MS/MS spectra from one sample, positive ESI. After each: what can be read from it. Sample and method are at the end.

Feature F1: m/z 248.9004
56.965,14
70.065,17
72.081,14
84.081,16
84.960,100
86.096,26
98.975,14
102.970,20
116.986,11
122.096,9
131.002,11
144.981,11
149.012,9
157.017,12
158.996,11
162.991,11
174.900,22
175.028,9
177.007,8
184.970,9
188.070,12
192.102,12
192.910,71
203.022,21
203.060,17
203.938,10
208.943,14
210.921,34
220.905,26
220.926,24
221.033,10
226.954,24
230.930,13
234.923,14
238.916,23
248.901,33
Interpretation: Losses from the precursor: CO to 220.905, C2H2O3 to 174.900. Retention time: 105 s.

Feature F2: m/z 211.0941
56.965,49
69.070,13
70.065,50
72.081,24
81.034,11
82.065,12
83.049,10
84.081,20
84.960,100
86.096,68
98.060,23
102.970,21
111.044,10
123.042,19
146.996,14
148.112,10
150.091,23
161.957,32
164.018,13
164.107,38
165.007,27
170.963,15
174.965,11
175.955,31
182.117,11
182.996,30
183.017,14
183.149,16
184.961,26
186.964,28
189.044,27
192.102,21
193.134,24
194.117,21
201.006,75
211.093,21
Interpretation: Low-mass fragments fit 72.081 C4H10N+, 70.065 C4H8N+, 69.070 C5H9+. Often a marker: 70.065 (proline immonium); isomers are possible. Retention time: 106 s.

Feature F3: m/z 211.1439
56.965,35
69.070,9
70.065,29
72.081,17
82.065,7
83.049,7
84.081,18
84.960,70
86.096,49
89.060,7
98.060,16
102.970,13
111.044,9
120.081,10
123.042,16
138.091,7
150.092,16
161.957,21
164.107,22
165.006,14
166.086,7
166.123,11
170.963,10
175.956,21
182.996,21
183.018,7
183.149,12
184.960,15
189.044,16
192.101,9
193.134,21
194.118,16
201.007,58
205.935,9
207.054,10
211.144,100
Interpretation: Composition C11H19N2O2+; not identified further. Retention time: 106 s.

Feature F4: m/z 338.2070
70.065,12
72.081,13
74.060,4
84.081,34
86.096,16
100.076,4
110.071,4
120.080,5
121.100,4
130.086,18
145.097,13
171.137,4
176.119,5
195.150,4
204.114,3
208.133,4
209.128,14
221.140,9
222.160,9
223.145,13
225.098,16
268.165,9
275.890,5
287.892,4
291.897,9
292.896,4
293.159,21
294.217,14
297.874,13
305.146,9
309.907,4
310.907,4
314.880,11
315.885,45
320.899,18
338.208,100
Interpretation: Losses from the precursor: CO2 to 294.217. Low-mass fragments fit 130.086 C6H12NO2+, 86.096 C5H12N+, 84.081 C5H10N+. Often a marker: 86.096 (leucine or isoleucine immonium), 84.081 (lysine or pipecolate immonium); isomers are possible. Retention time: 106 s.

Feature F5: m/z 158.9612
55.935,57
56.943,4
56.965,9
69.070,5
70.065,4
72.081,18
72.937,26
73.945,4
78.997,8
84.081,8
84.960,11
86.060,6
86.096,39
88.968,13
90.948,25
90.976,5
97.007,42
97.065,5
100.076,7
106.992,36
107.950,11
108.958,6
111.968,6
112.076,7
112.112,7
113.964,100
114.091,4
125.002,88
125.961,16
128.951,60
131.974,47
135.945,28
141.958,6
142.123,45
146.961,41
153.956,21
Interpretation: Reads as inorganic or metal-containing ion. Estimated probability 0.80. Retention time: 107 s.

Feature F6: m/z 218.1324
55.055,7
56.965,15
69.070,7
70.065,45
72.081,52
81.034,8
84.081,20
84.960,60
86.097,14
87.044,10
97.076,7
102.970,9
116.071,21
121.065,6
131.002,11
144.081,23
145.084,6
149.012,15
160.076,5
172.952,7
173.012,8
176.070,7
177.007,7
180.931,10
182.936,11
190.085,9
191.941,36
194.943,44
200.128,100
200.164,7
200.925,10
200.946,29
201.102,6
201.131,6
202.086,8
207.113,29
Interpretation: Low-mass fragments fit 84.081 C5H10N+, 72.081 C4H10N+, 70.065 C4H8N+. Often a marker: 84.081 (lysine or pipecolate immonium), 70.065 (proline immonium); isomers are possible. Retention time: 108 s.

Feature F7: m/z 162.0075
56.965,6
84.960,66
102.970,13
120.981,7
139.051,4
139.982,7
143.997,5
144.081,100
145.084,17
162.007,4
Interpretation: Reads as inorganic or metal-containing ion. A better scan would help confirm this. Estimated probability 0.78. Retention time: 108 s.

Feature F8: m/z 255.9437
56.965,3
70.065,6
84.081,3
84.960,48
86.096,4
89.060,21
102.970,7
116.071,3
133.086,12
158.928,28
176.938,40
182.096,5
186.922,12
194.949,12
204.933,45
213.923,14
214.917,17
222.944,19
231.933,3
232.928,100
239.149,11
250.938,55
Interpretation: Reads as inorganic or metal-containing ion. Estimated probability 0.80. Retention time: 109 s.

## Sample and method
Species: Homo sapiens
Acquired on: Q Exactive
Study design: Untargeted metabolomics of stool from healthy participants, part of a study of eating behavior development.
Extract: ethanol-water (9:1)
Material: stool
Method: C18 RP-UHPLC, Q Exactive, positive mode
Clinical group: healthy
Title: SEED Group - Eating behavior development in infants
Keywords: Metabolomics
